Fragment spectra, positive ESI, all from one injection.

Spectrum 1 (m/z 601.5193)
Very strong (above 50% of base peak): 601.5189 [C39H69O4+ (precursor)], 95.0860 [C7H11+]
Strong (20-50%): 81.0705 [C6H9+], 71.0862 [C5H11+], 121.1013 [C9H13+], 109.1015 [C8H13+], 93.0703 [C7H9+], 85.1018 [C6H13+], 57.0707 [C4H9+], 83.0861 [C6H11+], 97.1016 [C7H13+], 135.1168 [C10H15+], 67.0549 [C5H7+], 79.0548 [C6H7+]
Medium (5-20%): 107.0858 [C8H11+], 123.1170 [C9H15+], 89.0602, 133.1011 [C10H13+], 111.1171 [C8H15+], 69.0705 [C5H9+], 261.2216 [C18H29O+], 267.2683 [C18H35O+]
Interpretation: Ion formula probably C39H69O4+. Retention 23.1 min.

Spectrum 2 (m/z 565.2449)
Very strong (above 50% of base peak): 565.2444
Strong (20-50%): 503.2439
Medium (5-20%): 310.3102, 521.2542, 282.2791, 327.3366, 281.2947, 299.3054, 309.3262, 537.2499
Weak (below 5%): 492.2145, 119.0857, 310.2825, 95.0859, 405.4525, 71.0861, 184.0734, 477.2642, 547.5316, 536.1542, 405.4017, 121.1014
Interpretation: Ranked ion formulas (unconfirmed): C20H41N2O16+ 0.10. Neutral losses: CO to 537.2499, CO2 to 521.2542. By mass alone: 121.1014 C9H13+, 119.0857 C9H11+, 95.0859 C7H11+, 71.0861 C5H11+. Retention 23.1 min.

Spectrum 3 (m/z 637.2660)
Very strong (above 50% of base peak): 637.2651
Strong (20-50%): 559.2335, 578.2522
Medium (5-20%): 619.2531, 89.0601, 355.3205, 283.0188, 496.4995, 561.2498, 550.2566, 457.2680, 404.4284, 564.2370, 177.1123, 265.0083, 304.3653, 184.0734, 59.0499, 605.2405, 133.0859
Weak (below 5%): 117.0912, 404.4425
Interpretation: Ion formula probably C36H37N4O7+. Retention 23.1 min.

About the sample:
Sample origin: Euploea core
Instrument: Q Exactive
Study design: Untargeted metabolomics of a gut segment (midgut, MG1) from the butterfly Euploea core.
Data set: Euploeacore ECMG1gutsegment untargeted mzxml
